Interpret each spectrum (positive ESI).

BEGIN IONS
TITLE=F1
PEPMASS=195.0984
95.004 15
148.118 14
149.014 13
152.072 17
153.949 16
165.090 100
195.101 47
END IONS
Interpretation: Tentative composition C9H16NaO3+. This scan alone may not settle the call. Estimated probability 0.83. Observed at 164 s.
Peaks:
165.090 C8H14NaO2+ (loss of CH2O)
195.101 precursor

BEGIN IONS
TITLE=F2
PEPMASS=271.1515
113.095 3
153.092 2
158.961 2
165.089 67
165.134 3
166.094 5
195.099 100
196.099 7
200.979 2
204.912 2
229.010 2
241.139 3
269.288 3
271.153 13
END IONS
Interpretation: Tentative composition C10H19N6O3+. This ion alone may not settle the call. Estimated probability 0.73. Observed at 166 s.
Peaks:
165.089 C6H9N6+
195.099 C7H11N6O+ (loss of C3H8O2)
271.153 precursor

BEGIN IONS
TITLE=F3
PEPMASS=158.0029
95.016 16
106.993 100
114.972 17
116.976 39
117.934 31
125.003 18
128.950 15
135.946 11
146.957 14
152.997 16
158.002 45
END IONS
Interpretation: Likely inorganic or metal-containing ion. This scan alone may not settle the call. Estimated probability 0.76. Observed at 166 s.

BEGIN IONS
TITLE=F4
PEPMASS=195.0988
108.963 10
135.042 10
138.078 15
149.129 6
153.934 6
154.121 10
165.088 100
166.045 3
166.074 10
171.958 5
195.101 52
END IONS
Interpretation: Precursor loses CH2O to 165.088. Observed at 167 s.

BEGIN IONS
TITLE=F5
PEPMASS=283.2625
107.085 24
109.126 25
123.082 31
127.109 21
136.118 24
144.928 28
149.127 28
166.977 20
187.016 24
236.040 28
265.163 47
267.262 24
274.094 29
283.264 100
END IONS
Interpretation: Tentative composition C18H35O2+. This scan alone may not settle the call. Some main peaks are unassigned, so the spectrum may be mixed. Observed at 170 s.

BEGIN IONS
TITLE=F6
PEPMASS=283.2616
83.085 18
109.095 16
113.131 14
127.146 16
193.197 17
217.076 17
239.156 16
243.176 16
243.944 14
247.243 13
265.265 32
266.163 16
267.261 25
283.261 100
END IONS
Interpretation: Tentative composition C18H35O2+. This scan alone may not settle the call. Observed at 172 s.

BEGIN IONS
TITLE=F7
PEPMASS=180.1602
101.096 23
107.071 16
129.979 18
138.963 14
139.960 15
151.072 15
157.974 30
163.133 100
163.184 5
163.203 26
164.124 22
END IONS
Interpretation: Tentative composition C8H22NO3+. Estimated probability 0.78. Observed at 173 s.
Peaks:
101.096 C6H13O+ (loss of C2H9NO2)
107.071 C4H11O3+ (loss of C4H11N)
163.133 C8H19O3+ (loss of NH3)

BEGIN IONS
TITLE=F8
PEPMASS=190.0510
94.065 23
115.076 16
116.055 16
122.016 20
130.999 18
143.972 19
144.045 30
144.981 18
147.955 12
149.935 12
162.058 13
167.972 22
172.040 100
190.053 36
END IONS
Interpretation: Likely formula C10H7NO3 ([M+H]+, ion C10H8NO3+). Observed at 174 s.

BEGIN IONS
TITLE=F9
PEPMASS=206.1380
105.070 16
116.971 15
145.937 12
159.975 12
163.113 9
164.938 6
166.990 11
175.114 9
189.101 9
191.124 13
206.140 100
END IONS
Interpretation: Tentative composition C9H20NO4+. This scan alone may not settle the call. Observed at 175 s.

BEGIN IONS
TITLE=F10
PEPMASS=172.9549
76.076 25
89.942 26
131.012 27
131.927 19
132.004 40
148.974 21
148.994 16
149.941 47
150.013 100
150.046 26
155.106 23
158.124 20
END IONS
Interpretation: Likely inorganic or metal-containing ion. This scan alone may not settle the call. Estimated probability 0.75. Observed at 175 s.

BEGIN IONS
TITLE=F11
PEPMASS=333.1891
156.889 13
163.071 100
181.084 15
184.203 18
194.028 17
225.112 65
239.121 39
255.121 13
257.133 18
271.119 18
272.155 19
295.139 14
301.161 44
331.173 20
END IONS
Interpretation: [M+H]+ of C12H24N6O5; a weak lead is COCN(COC)c1nc(NCO)nc(N(COC)COC)n1 or something close to it. This scan alone may not settle the call. Estimated probability 0.51. Observed at 175 s.
Peaks:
163.071 C5H11N2O4+
181.084 C6H9N6O+
225.112 C10H15N3O3+•
255.121 C9H15N6O3+ (loss of C3H10O2)
301.161 C11H21N6O4+ (loss of CH4O)
Candidates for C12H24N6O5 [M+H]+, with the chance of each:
0.19 COCN(COC)c1nc(NCO)nc(N(COC)COC)n1
0.12 COCNc1nc(N(CO)COC)nc(N(COC)COC)n1
0.04 COCN(C)c1nc(N(CO)COC)nc(N(CO)COC)n1
0.65 none of these

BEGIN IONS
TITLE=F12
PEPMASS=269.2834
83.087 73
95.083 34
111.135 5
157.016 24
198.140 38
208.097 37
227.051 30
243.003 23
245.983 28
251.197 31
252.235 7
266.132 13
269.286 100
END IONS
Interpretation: Tentative composition C18H37O+. Observed at 176 s.

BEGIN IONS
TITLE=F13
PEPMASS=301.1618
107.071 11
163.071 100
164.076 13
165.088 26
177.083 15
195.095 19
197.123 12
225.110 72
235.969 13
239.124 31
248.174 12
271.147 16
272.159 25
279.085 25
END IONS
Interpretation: Likely formula C11H20N6O4 ([M+H]+, ion C11H21N6O4+). This scan alone may not settle the call. Estimated probability 0.74. Observed at 177 s.
Peaks:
107.071 C4H11O3+
163.071 C5H11N2O4+
197.123 C5H17N4O4+
225.110 C8H13N6O2+ (loss of C3H8O2)
239.124 C9H15N6O2+ (loss of C2H6O2)
272.159 C10H20N6O3+•
Candidates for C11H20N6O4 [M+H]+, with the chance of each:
0.07 COCNc1nc(NC(C)=O)nc(N(COC)COC)n1
0.05 COCNc1nc(N(C)COC)nc(N(C=O)COC)n1
0.88 none of these

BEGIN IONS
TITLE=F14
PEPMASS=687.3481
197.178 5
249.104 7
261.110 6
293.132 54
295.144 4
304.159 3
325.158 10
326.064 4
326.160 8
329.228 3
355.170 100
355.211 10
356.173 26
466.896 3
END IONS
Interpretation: [2M+Na]+ of C12H24N6O5; a weak lead is COCN(COC)c1nc(NCO)nc(N(COC)COC)n1 or something close to it. This ion alone may not settle the call. Estimated probability 0.51. Observed at 179 s.

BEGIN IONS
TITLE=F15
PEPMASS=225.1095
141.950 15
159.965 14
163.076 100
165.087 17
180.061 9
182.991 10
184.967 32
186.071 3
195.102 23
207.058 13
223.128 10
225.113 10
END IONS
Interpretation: Ion formula C10H18NaO4+; adduct and structure open. This scan alone may not settle the call. Observed at 180 s.

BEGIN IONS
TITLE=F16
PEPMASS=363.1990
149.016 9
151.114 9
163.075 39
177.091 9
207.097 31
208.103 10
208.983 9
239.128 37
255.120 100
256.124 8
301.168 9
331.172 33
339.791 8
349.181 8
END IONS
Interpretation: Tentative composition C13H27N6O6+. Estimated probability 0.57. Observed at 181 s.
Peaks:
207.097 C7H15N2O5+
239.128 C11H17N3O3+•
255.120 C11H17N3O4+•
331.172 C12H23N6O5+ (loss of CH4O)
349.181 C12H25N6O6+ (loss of CH2)
Candidates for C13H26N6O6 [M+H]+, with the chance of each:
0.38 COCN(COC)c1nc(N(CO)CO)nc(N(COC)COC)n1
0.07 COCN(CO)c1nc(N(COC)COC)nc(N(CO)C(C)O)n1
0.05 COC(C)(C)N(c1nc(N(CO)CO)nc(N(CO)CO)n1)C(C)O
0.50 none of these

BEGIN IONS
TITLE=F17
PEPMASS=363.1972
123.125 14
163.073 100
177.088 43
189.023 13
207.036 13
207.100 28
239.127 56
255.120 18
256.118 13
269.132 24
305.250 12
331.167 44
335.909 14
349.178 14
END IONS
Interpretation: Tentative composition C13H27N6O6+. Estimated probability 0.63. Observed at 183 s.
Peaks:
163.073 C6H7N6+
177.088 C7H9N6+
207.036 C4H7N4O6+
239.127 C11H17N3O3+•
255.120 C11H17N3O4+•
Candidates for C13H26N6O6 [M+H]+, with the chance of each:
0.45 COCN(COC)c1nc(N(CO)CO)nc(N(COC)COC)n1
0.05 COCN(CO)c1nc(N(COC)COC)nc(N(CO)C(C)O)n1
0.50 none of these

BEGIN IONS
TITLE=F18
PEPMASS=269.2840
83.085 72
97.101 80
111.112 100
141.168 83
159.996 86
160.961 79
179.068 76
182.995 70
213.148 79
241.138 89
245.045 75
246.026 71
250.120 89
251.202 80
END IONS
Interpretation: Fragments with one fitting formula: 97.101 C7H13+, 83.085 C6H11+. Observed at 185 s.

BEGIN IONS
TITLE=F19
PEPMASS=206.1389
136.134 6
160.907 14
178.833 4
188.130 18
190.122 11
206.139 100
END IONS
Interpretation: Ion formula C9H20NO4+; adduct and structure open. This scan alone may not settle the call. Observed at 186 s.

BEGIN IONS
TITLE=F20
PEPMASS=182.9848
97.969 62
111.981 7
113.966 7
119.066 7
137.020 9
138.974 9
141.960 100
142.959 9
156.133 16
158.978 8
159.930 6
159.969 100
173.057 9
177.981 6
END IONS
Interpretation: Likely inorganic or metal-containing ion. Estimated probability 0.80. Observed at 187 s.

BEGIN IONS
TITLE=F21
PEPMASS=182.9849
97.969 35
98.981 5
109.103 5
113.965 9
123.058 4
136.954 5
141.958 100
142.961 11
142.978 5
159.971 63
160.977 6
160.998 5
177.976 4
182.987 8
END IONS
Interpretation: Likely inorganic or metal-containing ion. Estimated probability 0.80. Observed at 188 s.

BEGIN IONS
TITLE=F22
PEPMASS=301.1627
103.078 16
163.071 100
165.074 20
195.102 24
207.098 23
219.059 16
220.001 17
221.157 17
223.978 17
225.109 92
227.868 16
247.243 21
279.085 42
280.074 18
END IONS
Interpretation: Tentative composition C11H21N6O4+. This scan alone may not settle the call. Observed at 188 s.

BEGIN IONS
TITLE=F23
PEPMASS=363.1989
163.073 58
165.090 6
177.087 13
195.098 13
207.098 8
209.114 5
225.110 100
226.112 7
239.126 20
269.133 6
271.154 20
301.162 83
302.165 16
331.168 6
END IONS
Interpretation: Tentatively COCN(CO)c1nc(N(CO)COC)nc(N(COC)COC)n1 (C13H26N6O6, [M+H]+). Estimated probability 0.51. Observed at 190 s.
Peaks:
163.073 C6H7N6+
177.087 C6H13N2O4+
207.098 C7H15N2O5+
209.114 C7H17N2O5+
225.110 C10H15N3O3+•
239.126 C11H17N3O3+•
271.154 C12H21N3O4+•
301.162 C11H21N6O4+ (loss of C2H6O2)
Candidates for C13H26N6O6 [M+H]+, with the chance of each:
0.51 COCN(CO)c1nc(N(CO)COC)nc(N(COC)COC)n1
0.08 COCN(COC)c1nc(N(CO)CO)nc(N(COC)COC)n1
0.41 none of these

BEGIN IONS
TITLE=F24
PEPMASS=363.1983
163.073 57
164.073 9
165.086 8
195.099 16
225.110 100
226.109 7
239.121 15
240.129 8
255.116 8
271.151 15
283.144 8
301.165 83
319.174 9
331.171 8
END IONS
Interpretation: Tentatively COCN(CO)c1nc(N(CO)COC)nc(N(COC)COC)n1 (C13H26N6O6, [M+H]+). Estimated probability 0.50. Observed at 191 s.
Peaks:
163.073 C6H7N6+
165.086 C5H13N2O4+
195.099 C7H11N6O+
225.110 C10H15N3O3+•
240.129 C6H18N5O5+
271.151 C10H19N6O3+ (loss of C3H8O3)
331.171 C12H23N6O5+ (loss of CH4O)
Candidates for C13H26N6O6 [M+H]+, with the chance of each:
0.50 COCN(CO)c1nc(N(CO)COC)nc(N(COC)COC)n1
0.08 COCN(COC)c1nc(N(CO)CO)nc(N(COC)COC)n1
0.42 none of these

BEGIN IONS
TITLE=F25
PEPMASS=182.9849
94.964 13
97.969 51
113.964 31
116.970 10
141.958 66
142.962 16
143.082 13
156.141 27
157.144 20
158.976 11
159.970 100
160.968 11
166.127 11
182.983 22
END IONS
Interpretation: Likely inorganic or metal-containing ion. Estimated probability 0.80. Observed at 192 s.

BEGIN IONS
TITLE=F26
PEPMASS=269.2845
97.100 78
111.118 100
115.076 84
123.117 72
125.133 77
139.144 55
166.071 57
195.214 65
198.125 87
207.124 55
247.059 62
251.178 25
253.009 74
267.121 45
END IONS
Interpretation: Fragments with one fitting formula: 125.133 C9H17+, 97.100 C7H13+. Observed at 192 s.

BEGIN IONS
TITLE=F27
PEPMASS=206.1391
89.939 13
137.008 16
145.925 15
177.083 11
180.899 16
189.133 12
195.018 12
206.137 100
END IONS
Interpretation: Ion formula C9H20NO4+; adduct and structure open. This scan alone may not settle the call. Observed at 192 s.

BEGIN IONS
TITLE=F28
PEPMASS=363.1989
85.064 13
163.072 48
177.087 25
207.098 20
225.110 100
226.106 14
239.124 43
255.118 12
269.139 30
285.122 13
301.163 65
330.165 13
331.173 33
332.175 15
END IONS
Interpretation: Tentative composition C13H27N6O6+. Estimated probability 0.59. Observed at 193 s.
Peaks:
85.064 C5H9O+
177.087 C6H13N2O4+
207.098 C7H15N2O5+
225.110 C7H17N2O6+
226.106 C9H14N4O3+•
239.124 C8H19N2O6+
330.165 C12H22N6O5+•
331.173 C12H23N6O5+ (loss of CH4O)
Candidates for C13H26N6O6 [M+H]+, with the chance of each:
0.31 COCN(COC)c1nc(N(CO)CO)nc(N(COC)COC)n1
0.10 COCN(CO)c1nc(N(COC)COC)nc(N(CO)C(C)O)n1
0.06 COCN(CO)c1nc(N(CO)COC)nc(N(COC)COC)n1
0.05 COC(C)(C)N(c1nc(N(CO)CO)nc(N(CO)CO)n1)C(C)O
0.48 none of these

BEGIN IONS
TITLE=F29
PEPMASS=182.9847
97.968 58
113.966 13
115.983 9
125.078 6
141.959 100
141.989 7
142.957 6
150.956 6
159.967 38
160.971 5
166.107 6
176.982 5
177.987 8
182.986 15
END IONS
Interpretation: Likely inorganic or metal-containing ion. Estimated probability 0.80. Observed at 193 s.

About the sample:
Organism: Homo sapiens
Instrument: maXis
Sample metadata: clinical group: severe dental caries; dentition stage: Mixed; method: C18 reverse phase, ESI positive, maXis; extract: methanol-water (4:1); material: saliva
Study: Children Saliva
Keywords: Saliva Childhood Caries Health
Accession: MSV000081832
